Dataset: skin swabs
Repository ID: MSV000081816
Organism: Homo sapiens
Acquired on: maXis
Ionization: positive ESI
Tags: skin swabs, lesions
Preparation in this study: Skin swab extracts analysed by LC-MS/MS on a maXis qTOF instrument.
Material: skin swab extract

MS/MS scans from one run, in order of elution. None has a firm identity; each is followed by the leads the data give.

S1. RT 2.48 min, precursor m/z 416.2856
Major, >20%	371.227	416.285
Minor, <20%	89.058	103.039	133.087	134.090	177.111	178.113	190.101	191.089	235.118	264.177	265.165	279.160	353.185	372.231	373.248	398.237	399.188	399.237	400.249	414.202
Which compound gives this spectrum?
Mass differences fit C2H7N to 371.227. By mass alone: 103.039 C4H7O3+. No confident formula. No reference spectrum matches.

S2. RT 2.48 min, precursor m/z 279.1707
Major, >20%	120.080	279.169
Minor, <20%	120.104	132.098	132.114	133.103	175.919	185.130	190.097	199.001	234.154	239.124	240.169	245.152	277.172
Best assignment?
Ion C15H23N2O3+, likely [M+H]+ of C15H22N2O3; structure open. A better scan would help confirm this. Confidence 0.91.
Fragment ions: 120.080 = C8H10N+; 185.130 = C9H17N2O2+ loss of C6H6O; 279.169 = C15H23N2O3+ precursor
Ranked candidates for C15H22N2O3 [M+H]+: 0.12 H-Leu-Phe-OH, CC(C)CC(N)C(=O)NC(Cc1ccccc1)C(=O)O; 0.04 H-Ile-Phe, CCC(C)C(N)C(=O)NC(Cc1ccccc1)C(=O)O; 0.84 not listed

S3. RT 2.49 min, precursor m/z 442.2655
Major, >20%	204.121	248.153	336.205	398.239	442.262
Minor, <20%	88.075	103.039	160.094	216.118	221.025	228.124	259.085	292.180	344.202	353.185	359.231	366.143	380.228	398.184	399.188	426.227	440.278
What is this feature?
Ion formula probably C19H40NO10+. A better scan would help confirm this.

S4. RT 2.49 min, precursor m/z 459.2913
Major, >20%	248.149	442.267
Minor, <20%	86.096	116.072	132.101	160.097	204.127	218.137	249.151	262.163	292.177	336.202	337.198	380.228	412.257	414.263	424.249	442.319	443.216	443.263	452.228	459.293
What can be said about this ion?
Ion formula probably C19H43N2O10+. This ion alone may not settle the call. Confidence 0.72.
Fragment ions: 86.096 = C5H12N+; 116.072 = C5H10NO2+; 132.101 = C6H14NO2+; 160.097 = C7H14NO3+; 218.137 = C10H20NO4+; 248.149 = C11H22NO5+; 380.228 = C17H34NO8+ loss of C2H9NO2; 412.257 = C18H38NO9+ loss of CH5NO; 442.267 = C19H40NO10+ loss of NH3; 443.263 = C18H39N2O10+ loss of CH4; 459.293 = C19H43N2O10+ precursor

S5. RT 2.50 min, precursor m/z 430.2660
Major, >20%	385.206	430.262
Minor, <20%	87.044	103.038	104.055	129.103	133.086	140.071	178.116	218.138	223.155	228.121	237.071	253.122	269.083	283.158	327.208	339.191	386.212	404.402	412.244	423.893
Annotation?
Mass differences fit C2H7N to 385.206. By mass alone: 103.038 C4H7O3+, 87.044 C4H7O2+. No confident formula. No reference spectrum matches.

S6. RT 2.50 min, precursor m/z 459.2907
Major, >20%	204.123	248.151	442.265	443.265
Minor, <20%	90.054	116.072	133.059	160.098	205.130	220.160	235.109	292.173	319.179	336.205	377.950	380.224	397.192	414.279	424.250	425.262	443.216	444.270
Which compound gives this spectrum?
Ion formula probably C19H43N2O10+. This ion alone may not settle the call. Confidence 0.72.
Fragment ions: 116.072 = C5H10NO2+; 160.098 = C7H14NO3+; 204.123 = C9H18NO4+; 248.151 = C11H22NO5+; 380.224 = C17H34NO8+ loss of C2H9NO2; 424.250 = C19H38NO9+ loss of H2O + NH3; 442.265 = C19H40NO10+ loss of NH3; 443.265 = C18H39N2O10+ loss of CH4

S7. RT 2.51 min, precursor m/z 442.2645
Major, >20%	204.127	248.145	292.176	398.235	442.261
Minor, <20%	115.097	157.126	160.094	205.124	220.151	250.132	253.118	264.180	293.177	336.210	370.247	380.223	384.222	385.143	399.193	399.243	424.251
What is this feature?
Ion formula probably C19H40NO10+. A better scan would help confirm this.

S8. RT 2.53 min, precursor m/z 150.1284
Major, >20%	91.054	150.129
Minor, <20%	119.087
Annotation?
Ion formula probably C10H16N+. Confidence 0.78.
Fragment ions: 91.054 = C7H7+ loss of C3H9N; 119.087 = C9H11+ loss of CH5N; 150.129 = C10H16N+ precursor

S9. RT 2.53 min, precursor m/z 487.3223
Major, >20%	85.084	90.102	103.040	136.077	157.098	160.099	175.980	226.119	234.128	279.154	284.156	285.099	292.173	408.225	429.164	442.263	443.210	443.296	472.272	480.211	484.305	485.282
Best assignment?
Mass differences fit C2H7N to 442.263. By mass alone: 90.102 C3H12N3+. No confident formula. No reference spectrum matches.

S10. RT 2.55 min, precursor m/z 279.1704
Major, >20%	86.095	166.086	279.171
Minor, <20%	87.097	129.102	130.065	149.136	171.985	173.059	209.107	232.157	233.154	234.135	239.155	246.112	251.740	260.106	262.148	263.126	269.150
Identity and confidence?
Ion C15H23N2O3+, likely [M+H]+ of C15H22N2O3; structure open. Class: Carboxylic acids and derivatives. Confidence 0.81.
Fragment ions: 86.095 = C5H12N+; 129.102 = C6H13N2O+; 130.065 = C9H8N+; 166.086 = C9H12NO2+; 209.107 = C14H13N2+ loss of CH10O3; 279.171 = C15H23N2O3+ precursor
Ranked candidates for C15H22N2O3 [M+H]+: 0.12 H-Leu-Phe-OH, CC(C)CC(N)C(=O)NC(Cc1ccccc1)C(=O)O; 0.06 H-Ile-Phe, CCC(C)C(N)C(=O)NC(Cc1ccccc1)C(=O)O; 0.04 tolycaine, CCN(CC)CC(=O)Nc1c(C)cccc1C(=O)OC; 0.78 not listed

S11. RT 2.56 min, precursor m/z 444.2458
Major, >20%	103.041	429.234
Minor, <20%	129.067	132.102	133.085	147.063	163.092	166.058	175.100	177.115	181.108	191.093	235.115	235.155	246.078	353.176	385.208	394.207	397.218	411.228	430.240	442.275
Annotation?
Ion formula probably C19H34N5O7+. The call may need more than this one scan. Confidence 0.59.
Fragment ions: 129.067 = C5H9N2O2+; 132.102 = C6H14NO2+; 133.085 = C6H13O3+; 177.115 = C9H13N4+; 385.208 = C17H29N4O6+ loss of C2H5NO; 394.207 = C18H28N5O5+ loss of CH6O2

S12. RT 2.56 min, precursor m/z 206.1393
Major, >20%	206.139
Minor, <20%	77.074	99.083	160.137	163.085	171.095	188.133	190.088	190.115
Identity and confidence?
The ion is C9H20NO4+. A better scan would help confirm this.

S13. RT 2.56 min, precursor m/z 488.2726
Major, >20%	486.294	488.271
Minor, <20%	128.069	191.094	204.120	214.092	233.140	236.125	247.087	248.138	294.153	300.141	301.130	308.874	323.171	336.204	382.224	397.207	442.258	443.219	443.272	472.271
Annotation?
Mass differences fit C2H7N to 443.219, C3H9NO2 to 397.207. No confident formula. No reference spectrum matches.

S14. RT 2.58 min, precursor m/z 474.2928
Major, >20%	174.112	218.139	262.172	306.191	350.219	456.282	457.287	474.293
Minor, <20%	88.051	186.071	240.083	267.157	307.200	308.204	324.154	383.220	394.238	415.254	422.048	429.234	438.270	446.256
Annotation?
Mass differences fit H2O to 456.282, 2 H2O to 438.270, C2H7N to 429.234. No confident formula. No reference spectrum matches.

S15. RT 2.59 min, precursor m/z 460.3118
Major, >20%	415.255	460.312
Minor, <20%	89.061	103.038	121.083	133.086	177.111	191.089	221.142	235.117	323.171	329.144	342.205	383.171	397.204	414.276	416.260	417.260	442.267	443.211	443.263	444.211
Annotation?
Mass differences fit C2H7N to 415.255. By mass alone: 103.038 C4H7O3+, 89.061 C4H9O2+. No confident formula. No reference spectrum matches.

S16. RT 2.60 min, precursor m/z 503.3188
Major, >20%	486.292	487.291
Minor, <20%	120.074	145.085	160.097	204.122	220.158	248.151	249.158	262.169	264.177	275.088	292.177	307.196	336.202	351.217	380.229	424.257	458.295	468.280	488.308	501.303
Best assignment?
Mass differences fit NH3 to 486.292. No confident formula. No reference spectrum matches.

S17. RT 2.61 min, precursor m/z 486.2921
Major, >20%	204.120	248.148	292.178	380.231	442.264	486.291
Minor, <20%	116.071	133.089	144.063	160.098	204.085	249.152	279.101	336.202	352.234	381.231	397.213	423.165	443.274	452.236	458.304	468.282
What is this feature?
Mass differences fit H2O to 468.282. By mass alone: 116.071 C5H10NO2+. No confident formula. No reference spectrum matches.

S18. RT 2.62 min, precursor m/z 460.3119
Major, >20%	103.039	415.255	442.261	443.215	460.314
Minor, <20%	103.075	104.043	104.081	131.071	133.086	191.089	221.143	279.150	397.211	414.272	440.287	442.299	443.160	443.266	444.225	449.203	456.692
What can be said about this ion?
Ion formula probably C20H46NO10+. The call may need more than this one scan.

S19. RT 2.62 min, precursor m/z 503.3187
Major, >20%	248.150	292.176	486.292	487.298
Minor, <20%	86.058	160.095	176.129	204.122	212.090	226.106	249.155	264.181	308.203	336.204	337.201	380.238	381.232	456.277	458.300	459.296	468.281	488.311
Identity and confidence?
Mass differences fit NH3 to 486.292. No confident formula. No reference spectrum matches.

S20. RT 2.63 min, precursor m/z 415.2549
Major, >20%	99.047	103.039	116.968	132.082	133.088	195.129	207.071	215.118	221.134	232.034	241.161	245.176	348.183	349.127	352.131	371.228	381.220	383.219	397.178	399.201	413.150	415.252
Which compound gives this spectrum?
The ion is C18H39O10+. A better scan would help confirm this. Much of the strong signal is not assigned to this ion.

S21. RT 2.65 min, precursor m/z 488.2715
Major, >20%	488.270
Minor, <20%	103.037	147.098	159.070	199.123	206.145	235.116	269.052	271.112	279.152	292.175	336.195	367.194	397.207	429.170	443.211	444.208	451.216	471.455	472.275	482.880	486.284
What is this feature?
Mass differences fit C2H7N to 443.211, C3H9NO2 to 397.207. No confident formula. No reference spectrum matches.

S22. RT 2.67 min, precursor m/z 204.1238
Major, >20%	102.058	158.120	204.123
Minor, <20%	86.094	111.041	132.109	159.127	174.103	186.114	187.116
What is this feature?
The ion is C9H18NO4+. A better scan would help confirm this. Confidence 0.98.
Fragment ions: 158.120 = C8H16NO2+ loss of CH2O2; 186.114 = C9H16NO3+ loss of H2O; 204.123 = C9H18NO4+ precursor
